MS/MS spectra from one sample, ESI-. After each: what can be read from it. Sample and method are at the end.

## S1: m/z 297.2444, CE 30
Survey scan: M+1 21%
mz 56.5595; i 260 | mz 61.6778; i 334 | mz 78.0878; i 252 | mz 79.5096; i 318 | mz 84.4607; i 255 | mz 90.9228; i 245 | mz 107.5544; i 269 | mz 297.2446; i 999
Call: The ion is C18H33O3-. A better scan would help confirm this. Some main peaks are unassigned, so the spectrum may be mixed. Eluted at 3.1 min.

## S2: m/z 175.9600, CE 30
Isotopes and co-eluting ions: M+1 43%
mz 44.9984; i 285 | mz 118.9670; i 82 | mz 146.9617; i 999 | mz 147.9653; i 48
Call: Likely inorganic or metal-containing ion. Confidence 0.80. Eluted at 3.1 min.

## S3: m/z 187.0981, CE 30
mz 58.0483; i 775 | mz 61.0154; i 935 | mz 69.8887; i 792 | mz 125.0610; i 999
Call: The ion is C9H15O4-. Some main peaks are unassigned, so the spectrum may be mixed. The spectrum may be mixed. Eluted at 3.1 min.

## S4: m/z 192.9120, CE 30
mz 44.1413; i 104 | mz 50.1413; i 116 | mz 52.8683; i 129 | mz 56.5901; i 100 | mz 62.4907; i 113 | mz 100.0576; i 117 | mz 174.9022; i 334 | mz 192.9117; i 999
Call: Likely inorganic or metal-containing ion. A better scan would help confirm this. Confidence 0.78. Eluted at 3.1 min.

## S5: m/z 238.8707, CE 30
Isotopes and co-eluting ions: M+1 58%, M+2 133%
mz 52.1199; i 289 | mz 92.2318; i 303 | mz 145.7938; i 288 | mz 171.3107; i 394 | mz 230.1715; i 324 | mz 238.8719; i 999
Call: Likely inorganic or metal-containing ion. A better scan would help confirm this. Confidence 0.78. Eluted at 3.1 min.

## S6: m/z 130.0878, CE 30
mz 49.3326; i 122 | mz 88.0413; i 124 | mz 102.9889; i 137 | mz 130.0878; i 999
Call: Losses from the precursor: C3H6 to 88.0413. Best ion formula, uncertain: C6H12NO2-. A better scan would help confirm this. Eluted at 3.1 min.

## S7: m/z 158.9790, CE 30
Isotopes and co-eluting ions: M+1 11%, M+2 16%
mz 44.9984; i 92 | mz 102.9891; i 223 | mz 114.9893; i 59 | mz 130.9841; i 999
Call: Probably not a sample metabolite as such: magnesium adduct ion, MgC3H3O6-. Confidence 0.86. Eluted at 3.1 min.

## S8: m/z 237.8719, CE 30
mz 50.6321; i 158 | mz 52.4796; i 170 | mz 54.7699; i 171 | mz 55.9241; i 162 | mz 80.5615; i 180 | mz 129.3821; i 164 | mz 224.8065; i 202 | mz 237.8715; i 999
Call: Likely inorganic or metal-containing ion. A better scan would help confirm this. Confidence 0.78. Eluted at 3.1 min.

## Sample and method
Sample origin: Acinetobacter johnsonii
MS platform: Thermo Orbitrap Exploris 120
Study design: Psychrophilic and thermophilic bacterial isolates from raw cow milk were re-inoculated into sterilized milk to profile their metabolites. The study asks how the two groups differ in metabolic signatures relevant to milk spoilage and safety. Each isolate has one run per ion mode.
Treatment: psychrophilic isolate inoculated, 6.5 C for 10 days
Material: sterilized milk culture
Strain: isolate F22
Method: negative ion mode
Group: psychrophile
Data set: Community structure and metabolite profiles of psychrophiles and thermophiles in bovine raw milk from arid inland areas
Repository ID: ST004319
